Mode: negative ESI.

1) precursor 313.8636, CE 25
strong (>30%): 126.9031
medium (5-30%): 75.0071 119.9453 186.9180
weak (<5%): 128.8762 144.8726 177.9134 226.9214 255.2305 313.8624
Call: Likely inorganic or metal-containing ion. It comes off at 1174 s.

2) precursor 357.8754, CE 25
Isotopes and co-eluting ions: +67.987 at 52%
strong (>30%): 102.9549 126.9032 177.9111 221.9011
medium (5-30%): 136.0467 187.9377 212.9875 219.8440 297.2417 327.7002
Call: Likely inorganic or metal-containing ion. It comes off at 1175 s.

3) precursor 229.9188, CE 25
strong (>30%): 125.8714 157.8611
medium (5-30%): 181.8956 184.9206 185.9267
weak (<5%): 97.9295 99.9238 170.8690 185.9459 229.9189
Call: Likely inorganic or metal-containing ion. It comes off at 1176 s.

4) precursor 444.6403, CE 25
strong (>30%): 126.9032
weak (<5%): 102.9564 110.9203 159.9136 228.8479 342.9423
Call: Likely inorganic or metal-containing ion. It comes off at 1177 s.

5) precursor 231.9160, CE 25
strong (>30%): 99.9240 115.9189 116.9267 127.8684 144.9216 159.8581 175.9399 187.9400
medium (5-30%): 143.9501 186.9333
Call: Likely inorganic or metal-containing ion. The spectrum may be mixed. It comes off at 1178 s.

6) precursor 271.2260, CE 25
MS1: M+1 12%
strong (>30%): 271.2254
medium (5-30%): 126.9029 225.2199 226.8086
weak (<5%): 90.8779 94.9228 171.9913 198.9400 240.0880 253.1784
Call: Composition C16H31O3-; not identified further. This scan alone may not settle the call. It comes off at 1178 s.

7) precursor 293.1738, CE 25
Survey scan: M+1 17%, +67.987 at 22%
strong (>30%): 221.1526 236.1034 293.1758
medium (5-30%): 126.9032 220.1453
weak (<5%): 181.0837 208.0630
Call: Formula candidates: C17H25O4-, score 0.89. It comes off at 1182 s.

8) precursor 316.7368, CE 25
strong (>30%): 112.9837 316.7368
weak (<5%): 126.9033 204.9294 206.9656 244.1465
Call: Likely inorganic or metal-containing ion. The spectrum may be mixed. It comes off at 1182 s.

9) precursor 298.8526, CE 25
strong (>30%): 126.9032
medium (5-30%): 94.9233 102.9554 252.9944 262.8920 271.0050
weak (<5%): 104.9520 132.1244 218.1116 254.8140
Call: Likely inorganic or metal-containing ion. The spectrum may be mixed. It comes off at 1182 s.

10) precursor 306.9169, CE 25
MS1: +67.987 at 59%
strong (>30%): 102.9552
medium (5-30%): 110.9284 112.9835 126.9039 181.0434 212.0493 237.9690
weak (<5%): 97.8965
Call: Likely inorganic or metal-containing ion. It comes off at 1184 s.

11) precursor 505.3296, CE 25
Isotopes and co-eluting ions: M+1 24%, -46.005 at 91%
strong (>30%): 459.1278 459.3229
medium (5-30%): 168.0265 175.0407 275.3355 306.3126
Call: Ion formula probably C33H45O4-. This scan alone may not settle the call. It comes off at 1185 s.

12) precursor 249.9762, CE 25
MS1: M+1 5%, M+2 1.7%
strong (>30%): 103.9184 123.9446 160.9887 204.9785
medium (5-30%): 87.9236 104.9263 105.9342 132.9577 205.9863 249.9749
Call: Likely inorganic or metal-containing ion. It comes off at 1185 s.

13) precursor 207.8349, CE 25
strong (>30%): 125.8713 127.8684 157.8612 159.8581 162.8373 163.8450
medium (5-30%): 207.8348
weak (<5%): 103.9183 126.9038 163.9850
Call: Likely inorganic or metal-containing ion. It comes off at 1186 s.

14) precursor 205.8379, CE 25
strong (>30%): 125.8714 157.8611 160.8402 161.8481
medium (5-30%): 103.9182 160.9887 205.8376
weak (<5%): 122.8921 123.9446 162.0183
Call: Likely inorganic or metal-containing ion. It comes off at 1189 s.

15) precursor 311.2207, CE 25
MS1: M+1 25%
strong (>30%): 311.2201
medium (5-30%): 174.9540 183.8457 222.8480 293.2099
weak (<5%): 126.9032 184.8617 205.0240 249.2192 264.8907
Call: A weak lead: FA 18:2;O2, C18H32O4, [M-H]-. It comes off at 1189 s.

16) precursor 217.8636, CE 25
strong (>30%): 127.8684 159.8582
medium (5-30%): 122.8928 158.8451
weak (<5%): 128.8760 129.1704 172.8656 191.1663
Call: Likely inorganic or metal-containing ion. It comes off at 1190 s.

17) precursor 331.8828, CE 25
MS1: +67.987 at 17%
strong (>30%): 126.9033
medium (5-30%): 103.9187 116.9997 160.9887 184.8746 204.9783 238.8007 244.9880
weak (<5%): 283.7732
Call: Likely inorganic or metal-containing ion. It comes off at 1190 s.

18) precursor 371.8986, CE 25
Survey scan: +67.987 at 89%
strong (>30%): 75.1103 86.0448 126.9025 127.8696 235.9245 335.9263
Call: Likely inorganic or metal-containing ion. It comes off at 1190 s.

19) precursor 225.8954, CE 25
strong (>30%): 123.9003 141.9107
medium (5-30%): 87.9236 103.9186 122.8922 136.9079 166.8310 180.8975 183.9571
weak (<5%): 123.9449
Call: Likely inorganic or metal-containing ion. It comes off at 1191 s.

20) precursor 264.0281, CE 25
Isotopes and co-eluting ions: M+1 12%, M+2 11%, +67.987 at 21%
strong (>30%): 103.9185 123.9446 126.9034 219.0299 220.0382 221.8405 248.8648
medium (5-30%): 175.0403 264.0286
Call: Likely inorganic or metal-containing ion. It comes off at 1192 s.

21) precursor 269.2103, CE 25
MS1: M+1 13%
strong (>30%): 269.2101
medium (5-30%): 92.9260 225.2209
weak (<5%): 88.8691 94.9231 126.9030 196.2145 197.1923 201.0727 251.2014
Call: Ion formula probably C16H29O3-. It comes off at 1193 s.

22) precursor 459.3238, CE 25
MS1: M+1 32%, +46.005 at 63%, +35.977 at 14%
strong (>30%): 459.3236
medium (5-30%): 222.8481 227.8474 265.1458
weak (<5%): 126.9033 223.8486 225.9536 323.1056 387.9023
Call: Ion formula probably C32H43O2-. This ion alone may not settle the call. It comes off at 1193 s.

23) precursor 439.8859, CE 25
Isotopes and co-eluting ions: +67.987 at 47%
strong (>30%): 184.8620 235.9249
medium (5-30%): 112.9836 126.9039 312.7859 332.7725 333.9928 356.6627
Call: Likely inorganic or metal-containing ion. It comes off at 1193 s.

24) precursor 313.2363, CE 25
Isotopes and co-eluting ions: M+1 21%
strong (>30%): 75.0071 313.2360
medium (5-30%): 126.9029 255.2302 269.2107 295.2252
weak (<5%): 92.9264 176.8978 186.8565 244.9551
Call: Ion formula probably C18H33O4-. It comes off at 1195 s.

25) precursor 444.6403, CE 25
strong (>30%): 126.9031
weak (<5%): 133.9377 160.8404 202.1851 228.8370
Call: Likely inorganic or metal-containing ion. It comes off at 1197 s.

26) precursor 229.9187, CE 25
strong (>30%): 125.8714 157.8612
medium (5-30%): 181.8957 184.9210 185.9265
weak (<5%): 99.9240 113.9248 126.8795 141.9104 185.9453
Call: Likely inorganic or metal-containing ion. The spectrum may be mixed. It comes off at 1198 s.

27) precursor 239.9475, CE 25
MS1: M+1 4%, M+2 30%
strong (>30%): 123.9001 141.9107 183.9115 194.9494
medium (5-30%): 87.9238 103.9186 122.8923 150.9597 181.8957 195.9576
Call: Likely inorganic or metal-containing ion. It comes off at 1200 s.

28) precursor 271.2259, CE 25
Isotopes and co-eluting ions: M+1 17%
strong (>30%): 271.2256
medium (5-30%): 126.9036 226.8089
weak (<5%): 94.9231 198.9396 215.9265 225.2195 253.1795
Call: Ion formula probably C16H31O3-. This scan alone may not settle the call. It comes off at 1201 s.

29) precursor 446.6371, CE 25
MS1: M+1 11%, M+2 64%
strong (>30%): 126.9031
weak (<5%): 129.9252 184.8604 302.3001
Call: Likely inorganic or metal-containing ion. It comes off at 1202 s.

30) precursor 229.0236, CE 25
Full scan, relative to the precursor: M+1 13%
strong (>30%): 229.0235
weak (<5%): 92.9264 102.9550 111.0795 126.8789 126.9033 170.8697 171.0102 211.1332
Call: Likely inorganic or metal-containing ion. It comes off at 1202 s.

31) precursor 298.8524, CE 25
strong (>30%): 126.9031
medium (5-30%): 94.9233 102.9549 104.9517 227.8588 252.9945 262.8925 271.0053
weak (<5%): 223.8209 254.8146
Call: Likely inorganic or metal-containing ion. The spectrum may be mixed. It comes off at 1202 s.

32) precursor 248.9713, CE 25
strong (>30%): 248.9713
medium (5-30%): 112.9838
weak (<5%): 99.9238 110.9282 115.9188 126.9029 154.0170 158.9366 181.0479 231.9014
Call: Likely inorganic or metal-containing ion. It comes off at 1203 s.

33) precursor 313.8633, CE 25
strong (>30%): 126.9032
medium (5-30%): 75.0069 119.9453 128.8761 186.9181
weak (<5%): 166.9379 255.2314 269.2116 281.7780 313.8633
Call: Likely inorganic or metal-containing ion. It comes off at 1204 s.

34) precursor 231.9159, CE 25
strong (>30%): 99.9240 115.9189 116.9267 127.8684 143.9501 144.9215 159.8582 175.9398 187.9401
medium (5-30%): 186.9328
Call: Likely inorganic or metal-containing ion. The spectrum may be mixed. It comes off at 1206 s.

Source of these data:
Sample origin: Mus musculus
MS platform: Thermo Q Exactive Plus Orbitrap
This injection: method: negative mode, reversed phase C18; genotype: wild type; time: 16 weeks; treatment: normal diet; material: liver; chromatography: Reversed phase; ACQUITY UPLC CSH C18 (100 x 2.1mm,1.7um)
Data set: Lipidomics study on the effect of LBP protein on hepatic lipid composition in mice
